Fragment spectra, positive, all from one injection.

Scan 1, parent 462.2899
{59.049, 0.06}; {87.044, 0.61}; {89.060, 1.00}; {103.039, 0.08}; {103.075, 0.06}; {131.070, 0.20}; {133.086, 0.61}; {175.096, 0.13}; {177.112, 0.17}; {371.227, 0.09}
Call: [M+NH4]+ of C19H40O11; a weak lead is OCCOCCOCCOCCOCCOCCOCCOCCOCCOCO or something close to it. It comes off at 2.7 min.
Fragment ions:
59.049 = C3H7O+
87.044 = C4H7O2+
89.060 = C4H9O2+
103.039 = C4H7O3+
103.075 = C5H11O2+
131.070 = C6H11O3+
175.096 = C8H15O4+
177.112 = C8H17O4+
371.227 = C16H35O9+

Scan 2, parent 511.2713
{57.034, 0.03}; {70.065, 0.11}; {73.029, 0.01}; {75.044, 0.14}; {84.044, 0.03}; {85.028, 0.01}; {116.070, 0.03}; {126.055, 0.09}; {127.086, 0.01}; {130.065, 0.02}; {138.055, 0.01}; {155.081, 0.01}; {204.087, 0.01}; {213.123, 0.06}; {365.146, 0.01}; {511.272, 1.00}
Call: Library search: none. Formula candidates: C19H39N6O10+ (score 0.24, explains 100%). Low-mass fragments fit 138.055 C7H8NO2+, 130.065 C9H8N+, 127.086 C6H11N2O+, 126.055 C6H8NO2+, 116.070 C5H10NO2+, 85.028 C4H5O2+, 84.044 C4H6NO+, 75.044 C3H7O2+, 73.029 C3H5O2+, 70.065 C4H8N+, 57.034 C3H5O+. It comes off at 2.6 min.

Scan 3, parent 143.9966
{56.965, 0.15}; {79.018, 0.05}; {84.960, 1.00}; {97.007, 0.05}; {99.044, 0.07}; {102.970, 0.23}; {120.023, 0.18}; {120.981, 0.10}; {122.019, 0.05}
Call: Likely inorganic or metal-containing ion. It comes off at 2.7 min.

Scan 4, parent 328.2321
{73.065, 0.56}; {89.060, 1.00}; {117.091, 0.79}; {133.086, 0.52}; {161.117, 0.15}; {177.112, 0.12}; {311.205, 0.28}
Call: [M+NH4]+ of C14H30O7, probably CCOCCOCCOCCOCCOCCOCCO. Likely class: Organooxygen compounds. It comes off at 2.8 min.
Fragment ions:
73.065 = C4H9O+ from *CCOCC
89.060 = C4H9O2+
117.091 = C6H13O2+ from *CCOCCOCC
161.117 = C8H17O3+ from *CCOCCOCCOCC
177.112 = C8H17O4+
311.205 = C14H31O7+
Chance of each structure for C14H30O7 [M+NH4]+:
CCOCCOCCOCCOCCOCCOCCO, p=0.72
other, p=0.28

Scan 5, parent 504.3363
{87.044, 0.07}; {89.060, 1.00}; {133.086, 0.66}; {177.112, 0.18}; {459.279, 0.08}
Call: [M+NH4]+ of C22H46O11; best candidate, uncertain: CCOCCOCCOCCOCCOCCOCCOCCOCCOCCOCCO. It comes off at 2.7 min.
Fragment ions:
87.044 = C4H7O2+
89.060 = C4H9O2+
177.112 = C8H17O4+
459.279 = C20H43O11+
Chance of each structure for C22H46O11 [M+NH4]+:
CCOCCOCCOCCOCCOCCOCCOCCOCCOCCOCCO, p=0.64
OCCOCCOCCOCCOCCCCOCCOCCOCCOCCOCCO, p=0.03
other, p=0.33

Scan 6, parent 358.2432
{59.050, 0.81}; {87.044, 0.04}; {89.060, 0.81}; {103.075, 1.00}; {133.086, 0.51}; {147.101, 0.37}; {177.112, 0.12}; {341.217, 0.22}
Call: [M+NH4]+ of C15H32O8, probably COCCOCCOCCOCCOCCOCCOCCO. It comes off at 2.6 min.
Fragment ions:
59.050 = C3H7O+
87.044 = C4H7O2+
89.060 = C4H9O2+
103.075 = C5H11O2+ from *CCOCCOC
147.101 = C7H15O3+ from *CCOCCOCCOC
177.112 = C8H17O4+
341.217 = C15H33O8+
Chance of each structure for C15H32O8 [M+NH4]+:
COCCOCCOCCOCCOCCOCCOCCO, p=0.75
other, p=0.25

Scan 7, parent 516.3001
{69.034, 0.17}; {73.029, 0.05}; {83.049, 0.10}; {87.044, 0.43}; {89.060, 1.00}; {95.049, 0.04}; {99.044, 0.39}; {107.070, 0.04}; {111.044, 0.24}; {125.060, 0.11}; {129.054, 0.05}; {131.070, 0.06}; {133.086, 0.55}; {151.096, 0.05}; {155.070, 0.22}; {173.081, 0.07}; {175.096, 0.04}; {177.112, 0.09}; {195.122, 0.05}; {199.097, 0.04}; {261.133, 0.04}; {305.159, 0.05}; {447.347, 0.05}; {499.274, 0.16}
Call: Tentative composition C22H46NO12+. It comes off at 2.7 min.
Fragment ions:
69.034 = C4H5O+
73.029 = C3H5O2+
83.049 = C5H7O+
87.044 = C4H7O2+
89.060 = C4H9O2+
95.049 = C6H7O+
99.044 = C5H7O2+
107.070 = C4H11O3+
111.044 = C6H7O2+
125.060 = C7H9O2+
129.054 = C6H9O3+
131.070 = C6H11O3+
151.096 = C6H15O4+
155.070 = C8H11O3+
173.081 = C8H13O4+
175.096 = C8H15O4+
177.112 = C8H17O4+
195.122 = C8H19O5+
199.097 = C10H15O4+
261.133 = C12H21O6+
499.274 = C22H43O12+
Chance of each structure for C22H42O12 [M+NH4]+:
OCCOCCOCCOCCOC1COC2C(OCCOCCOCCOCCO)COC12, p=0.28
O=C(CCCCC(=O)OCCOCCOCCOCCO)OCCOCCOCCOCCO, p=0.06
OCCOCCOCCOCCOCCOC1COC2C(OCCOCCOCCO)COC12 (in silico), p=0.03
other, p=0.63

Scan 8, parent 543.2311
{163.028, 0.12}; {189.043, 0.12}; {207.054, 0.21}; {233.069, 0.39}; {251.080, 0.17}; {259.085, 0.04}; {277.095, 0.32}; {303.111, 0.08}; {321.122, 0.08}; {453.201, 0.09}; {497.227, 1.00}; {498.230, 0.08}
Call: Tentative composition C26H36N2NaO9+. This ion alone may not settle the call. It comes off at 2.7 min.
Fragment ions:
233.069 = C13H10N2NaO+
251.080 = C13H12N2NaO2+
259.085 = C15H12N2NaO+
277.095 = C15H14N2NaO2+
303.111 = C17H16N2NaO2+
321.122 = C17H18N2NaO3+
497.227 = C25H34N2NaO7+

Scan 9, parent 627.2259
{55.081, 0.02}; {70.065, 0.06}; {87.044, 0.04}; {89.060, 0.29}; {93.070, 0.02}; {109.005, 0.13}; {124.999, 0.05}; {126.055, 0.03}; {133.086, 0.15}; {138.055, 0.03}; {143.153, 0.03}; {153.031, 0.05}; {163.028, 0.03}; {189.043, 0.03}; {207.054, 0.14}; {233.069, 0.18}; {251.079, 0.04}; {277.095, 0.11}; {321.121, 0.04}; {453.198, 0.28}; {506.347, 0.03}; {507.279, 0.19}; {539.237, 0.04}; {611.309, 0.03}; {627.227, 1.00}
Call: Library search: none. Formula: undetermined. Low-mass fragments fit 138.055 C7H8NO2+, 93.070 C7H9+, 89.060 C4H9O2+, 87.044 C4H7O2+, 70.065 C4H8N+. It comes off at 2.7 min.

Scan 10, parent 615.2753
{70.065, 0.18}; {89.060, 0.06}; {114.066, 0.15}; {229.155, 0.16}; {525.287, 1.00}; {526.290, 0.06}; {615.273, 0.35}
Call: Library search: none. Formula: undetermined. Low-mass fragments fit 114.066 C4H8N3O+, 89.060 C4H9O2+, 70.065 C4H8N+. It comes off at 2.7 min.

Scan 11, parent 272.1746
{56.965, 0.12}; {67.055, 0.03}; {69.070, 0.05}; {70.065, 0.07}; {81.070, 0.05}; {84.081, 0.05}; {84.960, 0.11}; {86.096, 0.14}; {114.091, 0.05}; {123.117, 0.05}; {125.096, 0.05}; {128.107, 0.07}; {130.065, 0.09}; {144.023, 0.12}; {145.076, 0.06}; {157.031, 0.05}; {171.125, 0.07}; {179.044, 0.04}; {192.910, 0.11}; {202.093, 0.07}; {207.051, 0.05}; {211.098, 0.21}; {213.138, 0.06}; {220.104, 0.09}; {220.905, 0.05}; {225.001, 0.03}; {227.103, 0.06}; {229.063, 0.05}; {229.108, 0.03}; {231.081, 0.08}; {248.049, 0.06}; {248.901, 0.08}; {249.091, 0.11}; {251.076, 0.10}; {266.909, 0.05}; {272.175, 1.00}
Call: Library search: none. Formula: undetermined. Low-mass fragments fit 145.076 C9H9N2+, 130.065 C9H8N+, 128.107 C7H14NO+, 125.096 C8H13O+, 123.117 C9H15+, 114.091 C6H12NO+, 86.096 C5H12N+, 84.081 C5H10N+, 81.070 C6H9+, 70.065 C4H8N+, 69.070 C5H9+, 67.055 C5H7+. It comes off at 2.7 min.

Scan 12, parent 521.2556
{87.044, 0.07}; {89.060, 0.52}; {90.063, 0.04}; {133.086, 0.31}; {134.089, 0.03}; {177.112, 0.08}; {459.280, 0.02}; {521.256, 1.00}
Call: Ion C22H42NaO12+, likely [M+Na]+ of C22H42O12; structure open. This ion alone may not settle the call. It comes off at 2.7 min.
Fragment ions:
87.044 = C4H7O2+
89.060 = C4H9O2+
177.112 = C8H17O4+
521.256 = precursor

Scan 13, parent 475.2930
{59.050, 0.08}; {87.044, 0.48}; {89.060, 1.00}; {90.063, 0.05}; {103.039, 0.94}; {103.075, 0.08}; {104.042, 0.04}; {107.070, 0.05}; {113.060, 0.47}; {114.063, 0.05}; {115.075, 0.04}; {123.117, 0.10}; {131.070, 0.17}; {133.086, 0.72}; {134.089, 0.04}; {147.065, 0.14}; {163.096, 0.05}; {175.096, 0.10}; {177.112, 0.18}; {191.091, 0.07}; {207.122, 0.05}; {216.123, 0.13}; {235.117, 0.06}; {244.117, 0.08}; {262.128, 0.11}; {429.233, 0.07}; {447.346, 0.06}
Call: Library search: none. Formula: undetermined. Low-mass fragments fit 131.070 C6H11O3+, 123.117 C9H15+, 113.060 C6H9O2+, 107.070 C4H11O3+, 103.075 C5H11O2+, 103.039 C4H7O3+, 89.060 C4H9O2+, 87.044 C4H7O2+, 59.050 C3H7O+. It comes off at 2.7 min.

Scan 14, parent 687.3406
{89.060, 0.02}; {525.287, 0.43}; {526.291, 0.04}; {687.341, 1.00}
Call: Ion C28H56NaO17+, likely [M+Na]+ of C28H56O17; structure open. It comes off at 2.7 min.
Fragment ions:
89.060 = C4H9O2+
525.287 = C22H46NaO12+
687.341 = precursor
Chance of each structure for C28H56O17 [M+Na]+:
OCCOCCOCCOCCOCCOCCOCCOCCOCCOCCOCCOC1OC(CO)C(O)C(O)C1O (in silico), p=0.18
other, p=0.82

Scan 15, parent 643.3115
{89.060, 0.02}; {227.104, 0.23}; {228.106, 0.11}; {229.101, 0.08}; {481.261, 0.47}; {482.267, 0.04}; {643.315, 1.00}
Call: Tentative composition C26H52NaO16+. It comes off at 2.6 min.
Fragment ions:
89.060 = C4H9O2+
229.101 = C18H13+
481.261 = C20H42NaO11+
643.315 = precursor
Chance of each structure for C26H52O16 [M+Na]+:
OCCOCCOCCOCCOCCOCCOCCOCCOCCOCCOC1OC(CO)C(O)C(O)C1O (in silico), p=0.14
other, p=0.86

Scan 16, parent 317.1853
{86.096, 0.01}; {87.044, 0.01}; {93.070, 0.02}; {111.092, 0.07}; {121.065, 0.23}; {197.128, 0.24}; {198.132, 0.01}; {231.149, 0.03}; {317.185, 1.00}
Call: Tentative composition C18H25N2O3+. It comes off at 2.7 min.
Fragment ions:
86.096 = C5H12N+
87.044 = C4H7O2+
93.070 = C7H9+
111.092 = C6H11N2+
121.065 = C8H9O+
197.128 = C10H17N2O2+
231.149 = C14H19N2O+
317.185 = precursor

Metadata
Source: Homo sapiens
Acquired on: Q Exactive
Study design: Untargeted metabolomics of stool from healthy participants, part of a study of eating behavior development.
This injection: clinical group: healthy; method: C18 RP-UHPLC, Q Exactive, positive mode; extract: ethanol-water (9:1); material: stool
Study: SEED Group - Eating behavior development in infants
Tags: Metabolomics
